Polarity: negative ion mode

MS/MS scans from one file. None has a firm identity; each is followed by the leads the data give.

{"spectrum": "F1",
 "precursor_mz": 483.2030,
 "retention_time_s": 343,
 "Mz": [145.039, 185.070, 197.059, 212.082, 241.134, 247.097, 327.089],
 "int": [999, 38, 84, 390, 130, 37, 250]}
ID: Ion C28H27N4O4-, likely [M-H]- of C28H28N4O4; structure open.

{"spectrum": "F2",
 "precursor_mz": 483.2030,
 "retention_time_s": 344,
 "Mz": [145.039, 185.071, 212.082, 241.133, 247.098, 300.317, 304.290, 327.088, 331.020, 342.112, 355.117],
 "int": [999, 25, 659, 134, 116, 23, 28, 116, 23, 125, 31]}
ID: Ion C28H27N4O4-, likely [M-H]- of C28H28N4O4; structure open.

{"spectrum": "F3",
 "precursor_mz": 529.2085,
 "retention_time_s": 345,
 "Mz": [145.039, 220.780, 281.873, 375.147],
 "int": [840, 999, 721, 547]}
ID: Composition C29H29N4O6-; not identified further. This ion alone may not settle the call. Much of the strong signal is not assigned to this ion.

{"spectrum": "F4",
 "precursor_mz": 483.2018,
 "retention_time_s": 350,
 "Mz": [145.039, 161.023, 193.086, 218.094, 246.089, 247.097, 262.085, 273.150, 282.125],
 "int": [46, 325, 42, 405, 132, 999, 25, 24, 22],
 "annotation": ["", "", "", "C13H14O3-•", "C14H14O4-•", "C14H15O4-", "", "", ""]}
ID: Tentatively CCCCCc1cc2cc(O)cc(Oc3c(O)cc(OC)c(C(=O)O)c3CCCCC)c2c(=O)o1 or a related isomer (C27H32O8, [M-H]-). (p = 0.50).
Chance of each structure for C27H32O8 [M-H]-: CCCCCc1cc2cc(O)cc(Oc3c(O)cc(OC)c(C(=O)O)c3CCCCC)c2c(=O)o1, p=18%; other, p=82%

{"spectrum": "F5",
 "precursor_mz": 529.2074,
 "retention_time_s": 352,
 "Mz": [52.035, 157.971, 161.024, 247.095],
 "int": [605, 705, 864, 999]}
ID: Composition C28H33O10-; not identified further. This ion alone may not settle the call.

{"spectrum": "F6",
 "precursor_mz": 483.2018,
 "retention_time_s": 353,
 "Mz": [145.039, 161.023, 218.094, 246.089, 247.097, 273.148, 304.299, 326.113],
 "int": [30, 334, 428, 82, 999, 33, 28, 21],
 "annotation": ["", "", "", "", "C14H15O4-", "", "", ""]}
ID: Tentatively CCCCCc1cc2cc(O)cc(Oc3c(O)cc(OC)c(C(=O)O)c3CCCCC)c2c(=O)o1 or a related isomer (C27H32O8, [M-H]-). (p = 0.50).
Chance of each structure for C27H32O8 [M-H]-: CCCCCc1cc2cc(O)cc(Oc3c(O)cc(OC)c(C(=O)O)c3CCCCC)c2c(=O)o1, p=18%; other, p=82%

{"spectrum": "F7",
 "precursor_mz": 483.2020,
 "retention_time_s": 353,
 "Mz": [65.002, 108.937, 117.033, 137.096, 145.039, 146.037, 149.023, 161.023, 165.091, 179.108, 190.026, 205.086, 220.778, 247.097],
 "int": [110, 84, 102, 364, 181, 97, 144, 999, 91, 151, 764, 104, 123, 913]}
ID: Composition C27H31O8-; not identified further.

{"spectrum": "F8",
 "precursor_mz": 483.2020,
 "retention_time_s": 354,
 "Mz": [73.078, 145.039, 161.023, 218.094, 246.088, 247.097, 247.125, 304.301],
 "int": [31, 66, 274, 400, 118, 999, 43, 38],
 "annotation": ["", "", "", "", "", "C14H15O4-", "", ""]}
ID: Tentatively CCCCCc1cc2cc(O)cc(Oc3c(O)cc(OC)c(C(=O)O)c3CCCCC)c2c(=O)o1 or a related isomer (C27H32O8, [M-H]-). (p = 0.50).
Chance of each structure for C27H32O8 [M-H]-: CCCCCc1cc2cc(O)cc(Oc3c(O)cc(OC)c(C(=O)O)c3CCCCC)c2c(=O)o1, p=18%; other, p=82%

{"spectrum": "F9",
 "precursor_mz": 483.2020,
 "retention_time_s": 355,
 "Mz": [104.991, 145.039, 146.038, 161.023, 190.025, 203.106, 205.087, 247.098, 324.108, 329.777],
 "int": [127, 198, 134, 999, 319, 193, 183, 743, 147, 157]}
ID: Composition C27H31O8-; not identified further.

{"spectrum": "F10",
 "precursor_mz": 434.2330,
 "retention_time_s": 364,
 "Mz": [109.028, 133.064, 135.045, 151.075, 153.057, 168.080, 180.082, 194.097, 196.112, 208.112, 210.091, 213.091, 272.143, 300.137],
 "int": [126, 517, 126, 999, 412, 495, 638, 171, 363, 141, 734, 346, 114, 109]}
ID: Composition C27H32NO4-; not identified further.

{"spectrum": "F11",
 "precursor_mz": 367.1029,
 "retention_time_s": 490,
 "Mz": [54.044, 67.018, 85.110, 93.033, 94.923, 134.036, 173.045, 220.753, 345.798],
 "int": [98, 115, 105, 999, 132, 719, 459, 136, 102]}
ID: Composition C17H19O9-; not identified further.

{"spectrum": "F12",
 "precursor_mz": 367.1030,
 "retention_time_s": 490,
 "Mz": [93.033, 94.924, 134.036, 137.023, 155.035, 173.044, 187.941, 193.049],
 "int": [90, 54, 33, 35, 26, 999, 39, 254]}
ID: Composition C17H19O9-; not identified further.

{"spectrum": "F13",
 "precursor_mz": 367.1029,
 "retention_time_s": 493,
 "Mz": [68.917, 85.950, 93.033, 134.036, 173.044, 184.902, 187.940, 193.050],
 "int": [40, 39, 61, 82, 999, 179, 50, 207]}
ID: Composition C17H19O9-; not identified further.

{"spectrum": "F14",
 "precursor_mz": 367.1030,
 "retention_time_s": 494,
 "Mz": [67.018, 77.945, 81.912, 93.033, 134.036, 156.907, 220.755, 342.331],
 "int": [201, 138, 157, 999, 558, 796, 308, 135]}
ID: Composition C17H19O9-; not identified further. Much of the strong signal is not assigned to this ion.

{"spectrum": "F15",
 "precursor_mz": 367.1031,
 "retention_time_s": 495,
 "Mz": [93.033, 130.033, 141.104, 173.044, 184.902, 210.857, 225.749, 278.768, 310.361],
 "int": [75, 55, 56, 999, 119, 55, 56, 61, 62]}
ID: Composition C17H19O9-; not identified further. This scan alone may not settle the call.
